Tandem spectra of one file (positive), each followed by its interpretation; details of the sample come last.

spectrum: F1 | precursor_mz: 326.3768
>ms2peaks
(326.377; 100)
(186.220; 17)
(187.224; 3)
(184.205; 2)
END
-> [M]+ of C22H48N; probably Didecyl-dimethylammonium, CCCCCCCCCC[N+](C)(C)CCCCCCCCCC or a near isomer. Elutes at 401 s.
Assigned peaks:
  326.377: C22H48N+ precursor
  186.220: C12H28N+
  184.205: C12H26N+
Chance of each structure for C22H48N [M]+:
  Didecyl-dimethylammonium, CCCCCCCCCC[N+](C)(C)CCCCCCCCCC 0.81
  none of these 0.19

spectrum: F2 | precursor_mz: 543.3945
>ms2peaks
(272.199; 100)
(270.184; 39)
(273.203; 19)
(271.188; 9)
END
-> Best ion formula, uncertain: C36H51N2O2+. Elutes at 380 s.
Assigned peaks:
  272.199: C18H26NO+
  270.184: C18H24NO+

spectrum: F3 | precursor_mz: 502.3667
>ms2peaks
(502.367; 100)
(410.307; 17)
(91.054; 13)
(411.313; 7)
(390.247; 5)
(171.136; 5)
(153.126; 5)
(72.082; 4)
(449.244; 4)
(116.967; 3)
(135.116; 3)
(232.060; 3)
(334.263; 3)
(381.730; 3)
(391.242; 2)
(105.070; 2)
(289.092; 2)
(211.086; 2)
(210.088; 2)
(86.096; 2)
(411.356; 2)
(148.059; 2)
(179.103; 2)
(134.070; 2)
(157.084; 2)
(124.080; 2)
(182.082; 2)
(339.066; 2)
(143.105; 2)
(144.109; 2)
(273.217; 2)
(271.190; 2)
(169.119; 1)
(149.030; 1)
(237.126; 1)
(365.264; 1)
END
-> Best ion formula, uncertain: C34H48NO2+. A better scan would help confirm this. Elutes at 409 s.

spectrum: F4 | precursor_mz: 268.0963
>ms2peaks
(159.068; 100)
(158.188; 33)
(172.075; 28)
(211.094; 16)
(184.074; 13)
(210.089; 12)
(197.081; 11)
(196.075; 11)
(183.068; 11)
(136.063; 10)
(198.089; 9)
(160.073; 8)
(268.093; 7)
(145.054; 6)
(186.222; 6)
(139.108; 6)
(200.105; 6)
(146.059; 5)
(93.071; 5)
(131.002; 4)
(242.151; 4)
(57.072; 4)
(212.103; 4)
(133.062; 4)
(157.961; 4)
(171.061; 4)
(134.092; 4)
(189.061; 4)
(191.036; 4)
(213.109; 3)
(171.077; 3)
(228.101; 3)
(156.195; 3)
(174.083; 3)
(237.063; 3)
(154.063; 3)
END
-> Likely formula C16H13NO3 ([M+H]+, ion C16H14NO3+). A better scan would help confirm this. Elutes at 343 s.
Assigned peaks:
  268.093: C16H14NO3+ precursor
  196.075: C13H10NO+ loss of C3H4O2
  184.074: C12H10NO+ loss of C4H4O2
  183.068: C12H9NO+•
  172.075: C11H10NO+ loss of C5H4O2
  159.068: C10H9NO+•
  146.059: C9H8NO+
Chance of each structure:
  Coumarin 343, O=C(O)c1cc2cc3c4c(c2oc1=O)CCCN4CCC3 as [M+H-H2O]+ 0.09
  COc1cccc(-c2cc(=O)c3ccccc3o2)c1N as [M+H]+ 0.04
  none of these 0.87

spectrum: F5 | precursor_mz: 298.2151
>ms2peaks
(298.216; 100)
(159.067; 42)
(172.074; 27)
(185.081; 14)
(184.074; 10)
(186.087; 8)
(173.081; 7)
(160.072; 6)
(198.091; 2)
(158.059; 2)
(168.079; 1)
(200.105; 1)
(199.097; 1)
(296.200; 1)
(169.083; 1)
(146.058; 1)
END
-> [M+H]+ of C20H27NO; a weak lead is CCCCCCCCC=CCc1cc(=O)c2ccccc2[nH]1 or something close to it. Class: Quinolines and derivatives. Elutes at 396 s.
Assigned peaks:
  298.216: C20H28NO+ precursor
  198.091: C13H12NO+
  184.074: C12H10NO+
  172.074: C11H10NO+
  159.067: C10H9NO+•
  158.059: C10H8NO+
Chance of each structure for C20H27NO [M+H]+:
  CCCCCCCCC=CCc1cc(=O)c2ccccc2[nH]1 0.52
  2-[(E)-dec-1-enyl]-1-methylquinolin-4-one, CCCCCCCCC=Cc1cc(=O)c2ccccc2n1C 0.06
  2-octyl-1-prop-1-enylquinolin-4-one, CC=Cn1c(CCCCCCCC)cc(=O)c2ccccc21 0.04
  none of these 0.38

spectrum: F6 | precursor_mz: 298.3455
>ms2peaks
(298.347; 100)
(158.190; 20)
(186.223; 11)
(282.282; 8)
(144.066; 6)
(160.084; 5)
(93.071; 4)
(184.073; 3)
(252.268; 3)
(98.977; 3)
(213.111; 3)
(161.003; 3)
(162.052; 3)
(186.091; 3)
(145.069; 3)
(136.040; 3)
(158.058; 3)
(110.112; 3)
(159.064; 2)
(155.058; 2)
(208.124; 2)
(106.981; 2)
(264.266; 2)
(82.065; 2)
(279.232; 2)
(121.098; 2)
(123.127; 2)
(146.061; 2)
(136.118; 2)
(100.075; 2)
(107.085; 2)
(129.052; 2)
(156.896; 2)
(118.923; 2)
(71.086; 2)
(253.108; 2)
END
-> Best ion formula, uncertain: C20H44N+. Elutes at 374 s.

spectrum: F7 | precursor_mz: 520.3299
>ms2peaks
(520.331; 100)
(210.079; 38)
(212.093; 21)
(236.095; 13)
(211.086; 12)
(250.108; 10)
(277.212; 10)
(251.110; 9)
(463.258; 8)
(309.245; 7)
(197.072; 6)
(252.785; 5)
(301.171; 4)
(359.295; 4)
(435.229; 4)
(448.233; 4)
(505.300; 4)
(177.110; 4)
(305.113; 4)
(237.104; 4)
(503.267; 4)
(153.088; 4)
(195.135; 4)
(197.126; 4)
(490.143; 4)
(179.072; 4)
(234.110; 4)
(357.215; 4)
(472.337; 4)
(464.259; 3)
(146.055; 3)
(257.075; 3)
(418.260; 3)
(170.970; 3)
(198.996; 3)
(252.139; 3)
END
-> Best ion formula, uncertain: C22H50NO12+. The call may need more than this one scan. Elutes at 366 s.

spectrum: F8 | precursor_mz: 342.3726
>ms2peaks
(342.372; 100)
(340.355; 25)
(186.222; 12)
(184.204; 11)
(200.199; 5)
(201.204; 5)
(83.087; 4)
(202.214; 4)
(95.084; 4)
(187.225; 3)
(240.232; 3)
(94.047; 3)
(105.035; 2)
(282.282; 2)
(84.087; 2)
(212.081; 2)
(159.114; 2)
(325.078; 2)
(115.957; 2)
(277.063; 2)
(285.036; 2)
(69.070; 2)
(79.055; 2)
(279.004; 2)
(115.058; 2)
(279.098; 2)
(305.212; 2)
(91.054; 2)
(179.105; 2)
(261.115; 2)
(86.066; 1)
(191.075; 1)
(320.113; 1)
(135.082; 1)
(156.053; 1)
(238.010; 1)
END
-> Best ion formula, uncertain: C22H48NO+. A better scan would help confirm this. Elutes at 344 s.

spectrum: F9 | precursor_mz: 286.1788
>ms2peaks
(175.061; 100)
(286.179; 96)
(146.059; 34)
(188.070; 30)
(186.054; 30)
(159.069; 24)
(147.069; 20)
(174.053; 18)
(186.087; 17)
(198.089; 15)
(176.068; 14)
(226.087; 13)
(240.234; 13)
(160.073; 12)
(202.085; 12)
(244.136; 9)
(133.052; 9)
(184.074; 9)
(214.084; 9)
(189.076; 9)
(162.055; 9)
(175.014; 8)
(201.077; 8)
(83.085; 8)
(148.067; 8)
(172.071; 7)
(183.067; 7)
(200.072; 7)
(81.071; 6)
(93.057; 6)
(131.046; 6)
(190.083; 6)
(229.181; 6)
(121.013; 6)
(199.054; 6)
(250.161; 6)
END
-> Likely formula C18H23NO2 ([M+H]+, ion C18H24NO2+). Class: Quinolines and derivatives. Elutes at 389 s.
Assigned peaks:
  286.179: C18H24NO2+ precursor
  202.085: C12H12NO2+ loss of C6H12
  198.089: C13H12NO+ loss of C5H12O
  188.070: C11H10NO2+ loss of C7H14
  186.054: C11H8NO2+
  175.061: C10H9NO2+•
  174.053: C10H8NO2+
  146.059: C9H8NO+
  83.085: C6H11+

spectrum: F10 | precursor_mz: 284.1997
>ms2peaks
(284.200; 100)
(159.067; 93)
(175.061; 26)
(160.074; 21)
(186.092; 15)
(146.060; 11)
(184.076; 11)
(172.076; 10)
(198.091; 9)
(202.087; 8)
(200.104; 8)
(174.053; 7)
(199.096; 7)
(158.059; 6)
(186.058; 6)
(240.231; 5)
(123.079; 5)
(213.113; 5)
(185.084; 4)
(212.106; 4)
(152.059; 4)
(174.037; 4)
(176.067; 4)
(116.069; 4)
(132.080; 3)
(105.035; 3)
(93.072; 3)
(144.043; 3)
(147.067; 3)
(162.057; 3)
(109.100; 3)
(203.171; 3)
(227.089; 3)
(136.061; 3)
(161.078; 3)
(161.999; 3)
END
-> Likely formula C19H25NO ([M+H]+, ion C19H26NO+). Class: Quinolines and derivatives. Elutes at 378 s.
Assigned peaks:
  284.200: C19H26NO+ precursor
  212.106: C14H14NO+ loss of C5H12
  198.091: C13H12NO+ loss of C6H14
  160.074: C10H10NO+
  159.067: C10H9NO+•
  158.059: C10H8NO+
  146.060: C9H8NO+
  123.079: C8H11O+
Chance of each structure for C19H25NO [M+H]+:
  CCCCCCCCC=Cc1cc(=O)c2ccccc2[nH]1 (in silico) 0.13
  3-methyl-2-[(E)-non-1-enyl]-1H-quinolin-4-one, CCCCCCCC=Cc1[nH]c2ccccc2c(=O)c1C 0.03
  none of these 0.84

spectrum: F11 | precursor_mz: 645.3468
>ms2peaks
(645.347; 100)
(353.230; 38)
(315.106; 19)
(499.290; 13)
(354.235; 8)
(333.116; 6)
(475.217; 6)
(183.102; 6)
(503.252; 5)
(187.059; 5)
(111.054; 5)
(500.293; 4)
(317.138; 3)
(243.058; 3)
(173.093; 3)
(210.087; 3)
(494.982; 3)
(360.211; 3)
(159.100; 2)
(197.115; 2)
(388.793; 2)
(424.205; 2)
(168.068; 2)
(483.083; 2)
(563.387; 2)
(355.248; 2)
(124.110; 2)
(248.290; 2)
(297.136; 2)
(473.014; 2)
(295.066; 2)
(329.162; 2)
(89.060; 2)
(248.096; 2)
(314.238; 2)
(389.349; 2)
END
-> Mass differences fit C6H10O4 to 499.290. Small ions: 111.054 C5H7N2O+, 89.060 C4H9O2+. Elutes at 366 s.

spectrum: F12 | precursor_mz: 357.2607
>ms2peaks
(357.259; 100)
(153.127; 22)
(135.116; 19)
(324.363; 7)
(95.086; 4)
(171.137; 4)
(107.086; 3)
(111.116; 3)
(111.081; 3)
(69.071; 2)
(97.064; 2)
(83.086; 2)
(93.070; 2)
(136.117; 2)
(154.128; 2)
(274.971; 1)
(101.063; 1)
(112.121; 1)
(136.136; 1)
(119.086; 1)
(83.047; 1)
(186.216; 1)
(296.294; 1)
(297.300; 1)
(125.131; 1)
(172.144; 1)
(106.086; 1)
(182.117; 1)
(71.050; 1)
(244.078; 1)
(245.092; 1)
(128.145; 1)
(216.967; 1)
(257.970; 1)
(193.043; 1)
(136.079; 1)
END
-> Likely formula C20H36O5 ([M+H]+, ion C20H37O5+). A better scan would help confirm this. Elutes at 400 s.
Assigned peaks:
  357.259: C20H37O5+ precursor
  171.137: C10H19O2+
  153.127: C10H17O+
  135.116: C10H15+
  111.116: C8H15+
  111.081: C7H11O+
  97.064: C6H9O+
  95.086: C7H11+
  93.070: C7H9+
  83.086: C6H11+

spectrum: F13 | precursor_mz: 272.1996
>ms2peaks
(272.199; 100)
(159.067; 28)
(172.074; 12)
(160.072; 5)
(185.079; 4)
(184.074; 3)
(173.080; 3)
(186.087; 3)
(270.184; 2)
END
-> [M+H]+ of C18H25NO; probably 2-Nonylquinolin-4(1h)-One, CCCCCCCCCc1cc(=O)c2ccccc2[nH]1 or a near isomer. Class: Quinolines and derivatives. Elutes at 381 s.
Assigned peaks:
  272.199: C18H26NO+ precursor
  172.074: C11H10NO+
  159.067: C10H9NO+•
Chance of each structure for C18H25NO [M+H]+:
  2-Nonylquinolin-4(1h)-One, CCCCCCCCCc1cc(=O)c2ccccc2[nH]1 0.33
  3-methyl-2-octyl-1H-quinolin-4-one, CCCCCCCCc1[nH]c2ccccc2c(=O)c1C 0.04
  none of these 0.63

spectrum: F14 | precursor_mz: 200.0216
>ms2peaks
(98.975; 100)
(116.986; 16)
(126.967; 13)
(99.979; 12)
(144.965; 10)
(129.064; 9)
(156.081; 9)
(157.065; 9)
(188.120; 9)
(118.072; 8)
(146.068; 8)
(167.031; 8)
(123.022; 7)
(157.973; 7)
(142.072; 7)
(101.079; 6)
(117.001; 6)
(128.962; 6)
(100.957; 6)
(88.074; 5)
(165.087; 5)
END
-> Reads as inorganic or metal-containing ion. A better scan would help confirm this. Elutes at 386 s.

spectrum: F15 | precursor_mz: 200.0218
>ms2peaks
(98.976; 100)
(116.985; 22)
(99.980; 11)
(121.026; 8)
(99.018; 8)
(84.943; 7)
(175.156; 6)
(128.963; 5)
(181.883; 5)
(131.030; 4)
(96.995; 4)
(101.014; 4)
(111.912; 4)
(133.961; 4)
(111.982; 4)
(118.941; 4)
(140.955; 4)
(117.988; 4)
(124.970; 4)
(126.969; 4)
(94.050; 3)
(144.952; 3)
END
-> Reads as inorganic or metal-containing ion. Elutes at 347 s.

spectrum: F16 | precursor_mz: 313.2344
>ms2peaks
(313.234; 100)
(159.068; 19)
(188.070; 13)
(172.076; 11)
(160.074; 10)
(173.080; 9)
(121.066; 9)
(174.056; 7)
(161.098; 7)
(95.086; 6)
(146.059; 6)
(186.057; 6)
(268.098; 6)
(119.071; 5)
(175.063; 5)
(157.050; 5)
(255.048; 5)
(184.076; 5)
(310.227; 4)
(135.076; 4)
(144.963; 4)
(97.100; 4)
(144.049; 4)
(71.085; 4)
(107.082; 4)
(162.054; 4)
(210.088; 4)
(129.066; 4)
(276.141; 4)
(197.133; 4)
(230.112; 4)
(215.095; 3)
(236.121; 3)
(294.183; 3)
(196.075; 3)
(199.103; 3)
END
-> Small ions: 97.100 C7H13+, 95.086 C7H11+, 71.085 C5H11+. Elutes at 400 s.

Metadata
Source: Pseudomonas aeruginosa
Mass spectrometer: impact
This injection: time: 72 h; setting: static 24-well plate, 37 C; medium: SDSU artificial sputum medium; strain: PAO1; porcine gastric mucin % w/v: 2
Title: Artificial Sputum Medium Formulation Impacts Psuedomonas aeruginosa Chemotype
Keywords: artificial sputum medium, ASM, Biofilm
